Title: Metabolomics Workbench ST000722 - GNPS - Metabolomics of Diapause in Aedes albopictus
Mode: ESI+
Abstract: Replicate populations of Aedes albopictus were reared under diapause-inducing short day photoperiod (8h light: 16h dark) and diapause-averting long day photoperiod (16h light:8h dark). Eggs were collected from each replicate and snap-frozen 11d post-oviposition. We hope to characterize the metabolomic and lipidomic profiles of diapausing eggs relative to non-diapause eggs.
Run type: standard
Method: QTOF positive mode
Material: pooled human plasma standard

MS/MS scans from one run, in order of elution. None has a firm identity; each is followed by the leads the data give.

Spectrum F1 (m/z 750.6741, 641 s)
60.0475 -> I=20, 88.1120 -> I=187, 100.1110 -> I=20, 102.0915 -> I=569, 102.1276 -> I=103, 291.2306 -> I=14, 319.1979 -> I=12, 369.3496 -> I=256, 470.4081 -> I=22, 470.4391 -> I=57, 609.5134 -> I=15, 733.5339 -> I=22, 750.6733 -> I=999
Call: Fragments with one fitting formula: 102.1276 C6H16N+, 102.0915 C5H12NO+, 88.1120 C5H14N+. Tentative formulas, best first: C50H88NO3+ (score 0.80, explains 80%).

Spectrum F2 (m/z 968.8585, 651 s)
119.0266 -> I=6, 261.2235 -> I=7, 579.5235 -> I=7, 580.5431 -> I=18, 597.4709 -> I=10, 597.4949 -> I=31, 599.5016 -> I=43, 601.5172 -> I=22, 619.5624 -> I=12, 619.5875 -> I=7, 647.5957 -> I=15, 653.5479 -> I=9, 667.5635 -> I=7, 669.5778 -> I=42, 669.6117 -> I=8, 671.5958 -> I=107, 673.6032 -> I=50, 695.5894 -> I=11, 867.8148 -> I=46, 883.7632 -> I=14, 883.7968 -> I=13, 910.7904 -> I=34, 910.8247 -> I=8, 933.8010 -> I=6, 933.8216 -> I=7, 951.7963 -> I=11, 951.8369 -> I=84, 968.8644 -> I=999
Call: Best ion formula, uncertain: C62H114NO6+. (p = 0.84).
Peaks:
  968.8644 precursor
  951.8369 C62H111O6+ (NH3 lost)
  933.8216 C62H109O5+ (H2O + NH3 lost)
  910.8247 C59H108NO5+ (C3H6O lost)
  883.7968 C57H105NO5+•
  883.7632 C56H101NO6+•
  867.8148 C58H107O4+
  671.5958 C44H79O4+
  669.5778 C44H77O4+
  667.5635 C44H75O4+
  653.5479 C43H73O4+
  647.5957 C42H79O4+
  619.5624 C40H75O4+
  601.5172 C39H69O4+
  599.5016 C39H67O4+
  580.5431 C40H70NO+

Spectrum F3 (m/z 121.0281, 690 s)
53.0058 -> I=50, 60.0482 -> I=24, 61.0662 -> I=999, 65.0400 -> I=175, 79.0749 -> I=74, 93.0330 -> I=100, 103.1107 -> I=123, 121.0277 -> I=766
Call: Composition C7H5O2+; not identified further.

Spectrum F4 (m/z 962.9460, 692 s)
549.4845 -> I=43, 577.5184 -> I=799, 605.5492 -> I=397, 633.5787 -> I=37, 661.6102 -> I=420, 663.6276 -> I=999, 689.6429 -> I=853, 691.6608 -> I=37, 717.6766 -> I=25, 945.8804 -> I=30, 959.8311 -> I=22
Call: Best ion formula, uncertain: C62H124NO5+.

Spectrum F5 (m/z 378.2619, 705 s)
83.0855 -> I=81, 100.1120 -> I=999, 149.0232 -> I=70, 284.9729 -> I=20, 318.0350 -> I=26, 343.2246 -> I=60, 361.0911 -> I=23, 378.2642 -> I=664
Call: Likely formula C22H35NO4 ([M+H]+, ion C22H36NO4+). Likely class: Benzene and substituted derivatives. (p = 0.83).
Peaks:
  378.2642 precursor
  343.2246 C22H31O3+ (H2O + NH3 lost)
  149.0232 C8H5O3+
  100.1120 C6H14N+
  83.0855 C6H11+

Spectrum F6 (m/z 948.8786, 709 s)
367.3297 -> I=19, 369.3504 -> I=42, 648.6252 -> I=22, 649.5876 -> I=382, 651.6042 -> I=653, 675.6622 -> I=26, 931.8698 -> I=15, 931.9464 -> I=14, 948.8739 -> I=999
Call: Likely formula C63H110O4 ([M+NH4]+, ion C63H114NO4+). (p = 0.74).
Ranked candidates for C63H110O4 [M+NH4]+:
  CCCCCC=CCC=CCCCCCCCC(=O)OC(CCCCCC)CCCCCCCCCCC(=O)OC1CCC2(C)C(=CCC3C2CCC2(C)C(C(C)CCCC(C)C)CCC32)C1 (in silico) 0.19
  other 0.81
Peaks:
  948.8739 precursor
  651.6042 C45H79O2+
  649.5876 C45H77O2+
  369.3504 C27H45+

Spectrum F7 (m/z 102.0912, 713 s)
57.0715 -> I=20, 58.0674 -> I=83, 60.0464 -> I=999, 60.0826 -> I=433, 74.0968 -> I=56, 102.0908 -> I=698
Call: Best ion formula, uncertain: C5H12NO+.

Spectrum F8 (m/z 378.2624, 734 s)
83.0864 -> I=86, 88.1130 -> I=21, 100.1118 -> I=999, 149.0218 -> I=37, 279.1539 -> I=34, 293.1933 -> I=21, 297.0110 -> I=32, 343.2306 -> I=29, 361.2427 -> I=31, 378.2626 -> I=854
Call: Fragments with one fitting formula: 100.1118 C6H14N+. Tentative formulas, best first: C22H36NO4+ (score 0.09, explains 29%).
